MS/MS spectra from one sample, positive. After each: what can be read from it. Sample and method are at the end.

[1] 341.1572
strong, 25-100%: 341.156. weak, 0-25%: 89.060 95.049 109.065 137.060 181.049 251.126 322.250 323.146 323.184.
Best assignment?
Ion formula probably C15H26NaO7+. Another ion of the same compound would help confirm this. (p = 0.65). Elutes at 2.5 min.
Annotated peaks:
- 89.060 = C4H9O2+
- 95.049 = C6H7O+
- 109.065 = C7H9O+
- 137.060 = C8H9O2+
- 181.049 = C9H9O4+
- 323.146 = C15H24NaO6+ loss of H2O
- 341.156 = precursor

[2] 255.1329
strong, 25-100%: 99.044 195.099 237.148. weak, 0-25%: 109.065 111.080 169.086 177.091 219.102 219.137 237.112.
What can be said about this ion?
Fragments with one fitting formula: 111.080 C7H11O+, 109.065 C7H9O+, 99.044 C5H7O2+. Elutes at 2.8 min.

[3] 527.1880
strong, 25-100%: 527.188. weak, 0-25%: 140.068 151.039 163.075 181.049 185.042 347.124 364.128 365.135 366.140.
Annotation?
Ion C26H32NaO10+, likely [M+Na]+ of C26H32O10; structure open. (p = 0.90). Elutes at 3.0 min.
Possible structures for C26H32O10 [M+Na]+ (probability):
- Myricatomentoside I, COc1c2ccc(c1OC1OC(CO)C(O)C(O)C1O)CCCCC(=O)CCc1ccc(O)c(c1)O2, p=0.19
- Tripterycoside C, CC(C)c1cc2c(c(OC3OC(CO)C(O)C(O)C3O)c1O)C1(C)CCC3=C(COC3=O)C1CC2=O, p=0.05
- other, p=0.76
Annotated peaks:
- 151.039 = C8H7O3+
- 163.075 = C10H11O2+
- 181.049 = C9H9O4+
- 185.042 = C6H10NaO5+
- 347.124 = C20H20NaO4+
- 364.128 = C20H21NaO5+•
- 365.135 = C20H22NaO5+
- 527.188 = precursor

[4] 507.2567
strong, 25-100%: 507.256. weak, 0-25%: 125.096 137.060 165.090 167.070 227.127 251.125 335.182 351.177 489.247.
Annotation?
Ion formula probably C25H40NaO9+. (p = 0.80). Elutes at 4.3 min.
Annotated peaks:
- 125.096 = C8H13O+
- 137.060 = C8H9O2+
- 165.090 = C10H13O2+
- 167.070 = C9H11O3+
- 227.127 = C12H19O4+
- 251.125 = C12H20NaO4+
- 335.182 = C17H28NaO5+
- 351.177 = C17H28NaO6+
- 507.256 = precursor

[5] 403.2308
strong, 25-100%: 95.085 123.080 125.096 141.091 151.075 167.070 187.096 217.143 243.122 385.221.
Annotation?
Ranked ion formulas (unconfirmed): C20H35O8+ (score 0.81, explains 100%). If right, neutral C20H34O8, [M+H]+. Under C20H35O8+: fragments: 385.221 C20H33O7+, 243.122 C12H19O5+, 217.143 C11H21O4+, 187.096 C9H15O4+, 167.070 C9H11O3+, 151.075 C9H11O2+, 141.091 C8H13O2+, 125.096 C8H13O+, 123.080 C8H11O+, 95.085 C7H11+. Elutes at 4.4 min.

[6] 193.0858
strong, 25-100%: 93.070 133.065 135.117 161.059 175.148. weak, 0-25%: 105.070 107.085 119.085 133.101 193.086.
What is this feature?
Ion formula C11H13O3+; adduct and structure open. (p = 1.00). Elutes at 5.2 min.
Annotated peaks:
- 93.070 = C7H9+
- 105.070 = C8H9+ loss of C3H4O3
- 107.085 = C8H11+ loss of C3H2O3
- 119.085 = C9H11+ loss of C2H2O3
- 133.065 = C9H9O+ loss of C2H4O2
- 161.059 = C10H9O2+ loss of CH4O
- 193.086 = precursor

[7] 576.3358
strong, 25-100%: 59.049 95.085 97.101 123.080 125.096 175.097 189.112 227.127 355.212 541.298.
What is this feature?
Ion formula probably C28H50NO11+. (p = 0.56). Elutes at 5.3 min.
Annotated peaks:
- 59.049 = C3H7O+
- 95.085 = C7H11+
- 97.101 = C7H13+
- 123.080 = C8H11O+
- 125.096 = C8H13O+
- 175.097 = C8H15O4+
- 189.112 = C9H17O4+
- 227.127 = C12H19O4+
- 355.212 = C19H31O6+
- 541.298 = C28H45O10+ loss of H2O + NH3

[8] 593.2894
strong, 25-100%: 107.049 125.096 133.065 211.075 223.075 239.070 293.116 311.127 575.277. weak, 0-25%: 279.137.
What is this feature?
Ion formula probably C38H41O6+. (p = 0.56). Elutes at 5.9 min.
Annotated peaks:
- 107.049 = C7H7O+
- 125.096 = C8H13O+
- 133.065 = C9H9O+
- 211.075 = C14H11O2+
- 223.075 = C15H11O2+
- 239.070 = C15H11O3+
- 279.137 = C19H19O2+
- 293.116 = C19H17O3+
- 311.127 = C19H19O4+
- 575.277 = C38H39O5+ loss of H2O

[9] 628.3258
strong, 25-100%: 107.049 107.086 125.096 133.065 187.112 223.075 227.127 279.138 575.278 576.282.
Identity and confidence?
Ranked ion formulas (unconfirmed): C38H46NO7+ (score 0.58, explains 91%); C30H50N3O9S+ (score 0.12, explains 95%); C31H51NO10P+ (score 0.12, explains 100%). Under C38H46NO7+: fragments: 575.278 C38H39O5+, 279.138 C19H19O2+, 227.127 C12H19O4+, 223.075 C15H11O2+, 187.112 C13H15O+, 133.065 C9H9O+, 125.096 C8H13O+, 107.086 C8H11+, 107.049 C7H7O+. Elutes at 6.2 min.

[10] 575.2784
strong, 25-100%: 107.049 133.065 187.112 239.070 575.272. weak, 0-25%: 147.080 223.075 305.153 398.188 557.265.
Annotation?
Ranked ion formulas (unconfirmed): C30H43N2O7S+ (score 0.58, explains 100%). Under C30H43N2O7S+: fragment formulas: 557.265 C30H41N2O6S+, 187.112 C13H15O+, 147.080 C10H11O+, 133.065 C9H9O+, 107.049 C7H7O+. Elutes at 6.3 min.

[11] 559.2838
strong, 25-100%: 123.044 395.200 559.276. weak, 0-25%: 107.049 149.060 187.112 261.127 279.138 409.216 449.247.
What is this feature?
Ranked ion formulas (unconfirmed): C38H39O4+ (score 0.68, explains 100%). If right, neutral C38H38O4, [M+H]+. Under C38H39O4+: main product ions: 449.247 C32H33O2+, 409.216 C29H29O2+, 395.200 C28H27O2+, 279.138 C19H19O2+, 261.127 C19H17O+, 187.112 C13H15O+, 149.060 C9H9O2+, 123.044 C7H7O2+, 107.049 C7H7O+. Elutes at 6.3 min.

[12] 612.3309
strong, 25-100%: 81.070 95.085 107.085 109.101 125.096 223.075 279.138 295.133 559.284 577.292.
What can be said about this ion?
Ranked ion formulas (unconfirmed): C38H46NO6+ (score 0.51, explains 100%). Under C38H46NO6+: assigned ions: 577.292 C38H41O5+, 559.284 C38H39O4+, 295.133 C19H19O3+, 279.138 C19H19O2+, 223.075 C15H11O2+, 125.096 C8H13O+, 109.101 C8H13+, 107.085 C8H11+, 95.085 C7H11+, 81.070 C6H9+. Elutes at 6.7 min.

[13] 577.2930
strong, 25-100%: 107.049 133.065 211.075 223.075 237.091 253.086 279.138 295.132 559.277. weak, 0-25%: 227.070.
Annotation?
Fragments with one fitting formula: 107.049 C7H7O+. Elutes at 6.7 min.

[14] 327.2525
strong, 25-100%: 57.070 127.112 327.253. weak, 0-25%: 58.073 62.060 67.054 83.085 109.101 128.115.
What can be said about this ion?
Ion formula probably C19H35O4+. Elutes at 7.7 min.
Annotated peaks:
- 57.070 = C4H9+
- 67.054 = C5H7+
- 109.101 = C8H13+
- 127.112 = C8H15O+
- 327.253 = precursor

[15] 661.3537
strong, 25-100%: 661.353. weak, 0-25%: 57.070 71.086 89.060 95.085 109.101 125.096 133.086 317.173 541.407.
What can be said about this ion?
Fragments with one fitting formula: 133.086 C6H13O3+, 125.096 C8H13O+, 109.101 C8H13+, 95.085 C7H11+, 89.060 C4H9O2+, 71.086 C5H11+, 57.070 C4H9+. Commonly read as 133.086 (polyethylene glycol unit), 89.060 (polyethylene glycol unit), though other structures fit. Elutes at 8.3 min.

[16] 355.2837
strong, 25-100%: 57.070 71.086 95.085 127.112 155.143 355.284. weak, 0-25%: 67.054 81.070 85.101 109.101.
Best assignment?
Ion formula C21H39O4+; adduct and structure open. (p = 0.98). Elutes at 8.3 min.
Annotated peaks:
- 57.070 = C4H9+
- 67.054 = C5H7+
- 71.086 = C5H11+
- 81.070 = C6H9+
- 85.101 = C6H13+
- 95.085 = C7H11+
- 109.101 = C8H13+
- 127.112 = C8H15O+
- 155.143 = C10H19O+
- 355.284 = precursor

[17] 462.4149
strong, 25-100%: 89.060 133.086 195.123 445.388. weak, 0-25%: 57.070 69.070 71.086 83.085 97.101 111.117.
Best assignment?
Tentatively 2-[2-[2-(2-octadec-9-enoxyethoxy)ethoxy]ethoxy]ethanol, CCCCCCCCC=CCCCCCCCCOCCOCCOCCOCCO or a related isomer (C26H52O5, [M+NH4]+). Likely class: Organooxygen compounds. (p = 0.62). Elutes at 8.9 min.
Possible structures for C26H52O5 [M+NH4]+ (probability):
- 2-[2-[2-(2-octadec-9-enoxyethoxy)ethoxy]ethoxy]ethanol, CCCCCCCCC=CCCCCCCCCOCCOCCOCCOCCO, p=0.62
- other, p=0.38
Annotated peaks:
- 57.070 = C4H9+
- 69.070 = C5H9+
- 71.086 = C5H11+
- 83.085 = C6H11+
- 97.101 = C7H13+
- 111.117 = C8H15+
- 195.123 = C8H19O5+
- 445.388 = C26H53O5+ loss of NH3

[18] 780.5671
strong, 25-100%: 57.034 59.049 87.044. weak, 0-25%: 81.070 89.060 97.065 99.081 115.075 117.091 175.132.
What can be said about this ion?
Fragments with one fitting formula: 117.091 C6H13O2+, 115.075 C6H11O2+, 87.044 C4H7O2+, 59.049 C3H7O+, 57.034 C3H5O+. Elutes at 9.7 min.

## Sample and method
Source given for the study: built environment
MS platform: Q Exactive
This injection: method: C18 positive ESI Q Exactive Plus; surface location: water_fountain; extract: 50% ethanol; material: metal surface swab; setting: office building
Study: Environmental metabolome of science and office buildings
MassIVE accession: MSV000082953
